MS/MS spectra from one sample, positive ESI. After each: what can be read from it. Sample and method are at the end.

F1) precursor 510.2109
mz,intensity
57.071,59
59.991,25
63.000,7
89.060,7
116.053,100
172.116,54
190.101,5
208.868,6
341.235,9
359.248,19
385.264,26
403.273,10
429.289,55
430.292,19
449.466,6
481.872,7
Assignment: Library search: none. Formula: undetermined. Low-mass fragments fit 89.060 C4H9O2+, 57.071 C4H9+. Elutes at 2279 s.

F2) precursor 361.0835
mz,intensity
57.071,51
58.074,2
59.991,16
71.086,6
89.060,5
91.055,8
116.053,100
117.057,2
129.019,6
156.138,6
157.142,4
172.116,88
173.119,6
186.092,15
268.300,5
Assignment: C16H22N2NaS3+; most likely C16H22N2S3 as [M+Na]+. No structure assigned. This ion alone may not settle the call. Estimated probability 0.78. Elutes at 2282 s.
Assigned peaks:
57.071 C4H9+
59.991 CH2NS+
71.086 C5H11+
91.055 C7H7+
116.053 C5H10NS+
172.116 C9H18NS+

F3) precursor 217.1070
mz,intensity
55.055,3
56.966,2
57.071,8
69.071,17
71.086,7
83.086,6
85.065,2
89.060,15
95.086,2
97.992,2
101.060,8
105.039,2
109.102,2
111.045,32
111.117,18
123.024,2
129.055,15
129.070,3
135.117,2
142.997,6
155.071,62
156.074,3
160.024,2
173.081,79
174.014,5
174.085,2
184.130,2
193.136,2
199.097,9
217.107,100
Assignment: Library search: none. Tentative formulas, best first: C10H17O5+ (79% of fragment height). Assuming C10H17O5+: fragments: 199.097 C10H15O4+, 173.081 C8H13O4+, 155.071 C8H11O3+, 129.055 C6H9O3+, 111.117 C8H15+, 111.045 C6H7O2+, 101.060 C5H9O2+, 89.060 C4H9O2+, 83.086 C6H11+, 71.086 C5H11+, 69.071 C5H9+, 57.071 C4H9+. Losses from the precursor: H2O to 199.097. Elutes at 2278 s.

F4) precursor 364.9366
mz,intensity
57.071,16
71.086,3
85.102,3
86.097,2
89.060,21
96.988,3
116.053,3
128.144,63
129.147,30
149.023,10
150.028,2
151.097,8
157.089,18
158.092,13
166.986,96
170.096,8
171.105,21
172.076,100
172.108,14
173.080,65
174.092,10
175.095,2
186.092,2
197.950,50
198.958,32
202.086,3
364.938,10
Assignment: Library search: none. Formula: undetermined. Low-mass fragments fit 128.144 C8H18N+, 89.060 C4H9O2+, 57.071 C4H9+. Often a marker: 89.060 (polyethylene glycol unit); isomers are possible. Elutes at 2283 s.

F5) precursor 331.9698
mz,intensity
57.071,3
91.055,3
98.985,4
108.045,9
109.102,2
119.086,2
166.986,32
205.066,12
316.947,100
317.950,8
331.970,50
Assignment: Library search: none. Tentative formulas, best first: C8H9NNaO8P2+ (60% of fragment height). Low-mass fragments fit 108.045 C6H6NO+. Elutes at 2283 s.

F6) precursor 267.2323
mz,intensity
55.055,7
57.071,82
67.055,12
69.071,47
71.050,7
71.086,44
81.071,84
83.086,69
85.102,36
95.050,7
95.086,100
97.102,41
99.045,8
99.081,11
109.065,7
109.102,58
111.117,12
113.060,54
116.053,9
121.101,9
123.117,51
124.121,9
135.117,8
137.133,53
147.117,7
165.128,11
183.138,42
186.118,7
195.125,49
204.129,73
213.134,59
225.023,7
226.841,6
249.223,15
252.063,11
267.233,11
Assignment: C17H31O2+; most likely C17H30O2 as [M+H]+. No structure assigned. Estimated probability 0.83. Elutes at 2281 s.
Assigned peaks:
55.055 C4H7+
57.071 C4H9+
67.055 C5H7+
69.071 C5H9+
71.050 C4H7O+
71.086 C5H11+
81.071 C6H9+
83.086 C6H11+
85.102 C6H13+
95.050 C6H7O+
95.086 C7H11+
97.102 C7H13+
99.045 C5H7O2+
99.081 C6H11O+
109.065 C7H9O+
109.102 C8H13+
111.117 C8H15+
113.060 C6H9O2+
121.101 C9H13+
123.117 C9H15+
135.117 C10H15+
137.133 C10H17+
165.128 C11H17O+
183.138 C11H19O2+ (C6H12 lost)
249.223 C17H29O+ (H2O lost)
267.233 precursor
Possible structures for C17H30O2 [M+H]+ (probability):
4-dodecyl-2-methyl-2H-furan-5-one, CCCCCCCCCCCCC1=CC(C)OC1=O: 0.08
none of these: 0.92

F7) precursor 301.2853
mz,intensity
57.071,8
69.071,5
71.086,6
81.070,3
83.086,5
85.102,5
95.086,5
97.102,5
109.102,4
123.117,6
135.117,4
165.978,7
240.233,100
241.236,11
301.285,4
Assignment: Tentatively lauramidopropyl dimethylamine oxide, CCCCCCCCCCCC(=O)NCCC[N+](C)(C)[O-] or a related isomer (C17H36N2O2, [M+H]+). Estimated probability 0.51. Elutes at 2280 s.
Assigned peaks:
57.071 C4H9+
69.071 C5H9+
71.086 C5H11+
83.086 C6H11+
85.102 C6H13+
95.086 C7H11+
97.102 C7H13+
109.102 C8H13+
123.117 C9H15+
240.233 C15H30NO+ (C2H7NO lost)
301.285 precursor
Possible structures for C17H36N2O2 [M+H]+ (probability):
lauramidopropyl dimethylamine oxide, CCCCCCCCCCCC(=O)NCCC[N+](C)(C)[O-]: 0.42
none of these: 0.58

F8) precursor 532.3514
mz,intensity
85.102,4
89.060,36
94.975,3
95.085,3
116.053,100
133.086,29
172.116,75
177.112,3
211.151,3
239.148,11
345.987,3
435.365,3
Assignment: Best ion formula, uncertain: C24H54NO9S+. This ion alone may not settle the call. Estimated probability 0.80. Elutes at 2280 s.
Assigned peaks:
89.060 C4H9O2+
133.086 C6H13O3+
172.116 C9H18NS+
239.148 C14H23OS+

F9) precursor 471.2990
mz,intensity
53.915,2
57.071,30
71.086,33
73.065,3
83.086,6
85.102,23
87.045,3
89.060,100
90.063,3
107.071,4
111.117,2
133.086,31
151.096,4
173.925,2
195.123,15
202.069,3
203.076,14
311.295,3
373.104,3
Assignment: Tentatively CCCCCCCCCCCCCCOCCOCCOCCOCCOS(=O)(=O)O or a related isomer (C22H46O8S, [M+H]+). Estimated probability 0.50. Elutes at 2279 s.
Assigned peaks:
57.071 C4H9+
71.086 C5H11+
83.086 C6H11+
85.102 C6H13+
89.060 C4H9O2+
133.086 C6H13O3+
195.123 C8H19O5+
Possible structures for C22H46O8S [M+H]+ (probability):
CCCCCCCCCCCCCCOCCOCCOCCOCCOS(=O)(=O)O: 0.29
none of these: 0.71

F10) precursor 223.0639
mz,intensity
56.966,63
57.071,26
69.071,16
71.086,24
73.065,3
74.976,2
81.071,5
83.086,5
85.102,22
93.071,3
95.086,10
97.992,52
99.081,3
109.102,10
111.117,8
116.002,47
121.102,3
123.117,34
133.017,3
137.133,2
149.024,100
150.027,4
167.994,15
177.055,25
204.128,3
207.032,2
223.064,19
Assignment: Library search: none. Formula: undetermined. Low-mass fragments fit 95.086 C7H11+, 85.102 C6H13+, 83.086 C6H11+, 81.071 C6H9+, 71.086 C5H11+, 69.071 C5H9+, 57.071 C4H9+. Elutes at 2280 s.

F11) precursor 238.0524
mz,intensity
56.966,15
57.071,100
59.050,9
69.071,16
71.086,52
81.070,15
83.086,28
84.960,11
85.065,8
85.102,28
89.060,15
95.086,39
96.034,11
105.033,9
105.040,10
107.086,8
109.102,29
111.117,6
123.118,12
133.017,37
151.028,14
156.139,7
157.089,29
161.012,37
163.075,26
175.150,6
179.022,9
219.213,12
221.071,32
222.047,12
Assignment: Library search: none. Formula: undetermined. Low-mass fragments fit 107.086 C8H11+, 95.086 C7H11+, 85.065 C5H9O+, 81.070 C6H9+, 69.071 C5H9+, 59.050 C3H7O+, 57.071 C4H9+. Elutes at 2281 s.

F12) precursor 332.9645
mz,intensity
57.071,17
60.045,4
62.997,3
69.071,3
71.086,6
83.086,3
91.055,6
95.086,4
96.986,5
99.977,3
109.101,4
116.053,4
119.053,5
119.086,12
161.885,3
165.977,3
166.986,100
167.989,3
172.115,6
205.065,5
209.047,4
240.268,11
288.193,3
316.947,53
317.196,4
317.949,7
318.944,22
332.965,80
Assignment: Possibly a dimer of the ion at 166.986. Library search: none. Formula: undetermined. Low-mass fragments fit 119.086 C9H11+, 91.055 C7H7+, 71.086 C5H11+, 57.071 C4H9+. Elutes at 2280 s.

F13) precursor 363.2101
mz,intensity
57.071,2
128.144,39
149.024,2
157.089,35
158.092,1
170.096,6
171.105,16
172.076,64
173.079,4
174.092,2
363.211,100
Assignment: Tentatively N,N-dibutyl-5-(dimethylamino)naphthalene-1-sulfonamide, CCCCN(CCCC)S(=O)(=O)c1cccc2c(N(C)C)cccc12 or a related isomer (C20H30N2O2S, [M+H]+). Estimated probability 0.52. Elutes at 2278 s.
Assigned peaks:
128.144 C8H18N+
157.089 C11H11N+•
172.076 C11H10NO+
363.211 precursor
Possible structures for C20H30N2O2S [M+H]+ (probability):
N,N-dibutyl-5-(dimethylamino)naphthalene-1-sulfonamide, CCCCN(CCCC)S(=O)(=O)c1cccc2c(N(C)C)cccc12: 0.22
5-(dimethylamino)-N-octylnaphthalene-1-sulfonamide, CCCCCCCCNS(=O)(=O)c1cccc2c(N(C)C)cccc12: 0.08
none of these: 0.70

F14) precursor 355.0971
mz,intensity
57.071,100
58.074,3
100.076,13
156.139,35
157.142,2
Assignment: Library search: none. Tentative formulas, best first: C15H19N2O6S+ (86% of fragment height). Low-mass fragments fit 100.076 C5H10NO+, 57.071 C4H9+. Elutes at 2282 s.

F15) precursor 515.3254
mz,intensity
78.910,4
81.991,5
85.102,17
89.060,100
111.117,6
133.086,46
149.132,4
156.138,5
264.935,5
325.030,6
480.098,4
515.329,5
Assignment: Tentatively CCCCCCCCCCCCCCOCCOCCOCCOCCOCCOS(=O)(=O)O or a related isomer (C24H50O9S, [M+H]+). Estimated probability 0.51. Elutes at 2278 s.
Assigned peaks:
85.102 C6H13+
89.060 C4H9O2+
111.117 C8H15+
133.086 C6H13O3+
515.329 precursor
Possible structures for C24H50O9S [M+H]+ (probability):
CCCCCCCCCCCCCCOCCOCCOCCOCCOCCOS(=O)(=O)O: 0.36
none of these: 0.64

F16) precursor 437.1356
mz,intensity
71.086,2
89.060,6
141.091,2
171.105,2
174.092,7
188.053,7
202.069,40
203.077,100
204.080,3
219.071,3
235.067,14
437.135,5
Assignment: C24H25N2O2S2+; most likely C24H24N2O2S2 as [M+H]+. No structure assigned. Estimated probability 0.77. Elutes at 2281 s.
Assigned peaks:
188.053 C11H10NS+
202.069 C12H12NS+
203.077 C12H13NS+•
235.067 C12H13NO2S+•
437.135 precursor
Possible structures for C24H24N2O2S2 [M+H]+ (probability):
CN(C)c1cccc2c(SS(=O)(=O)c3cccc4c(N(C)C)cccc34)cccc12 (in silico): 0.15
none of these: 0.85

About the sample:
Source given for the study: environmental samples
Study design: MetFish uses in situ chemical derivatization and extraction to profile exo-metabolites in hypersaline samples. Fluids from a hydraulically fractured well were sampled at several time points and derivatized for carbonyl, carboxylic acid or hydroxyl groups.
Sample: method: amino acid targeted analysis; material: fracking fluid
Title: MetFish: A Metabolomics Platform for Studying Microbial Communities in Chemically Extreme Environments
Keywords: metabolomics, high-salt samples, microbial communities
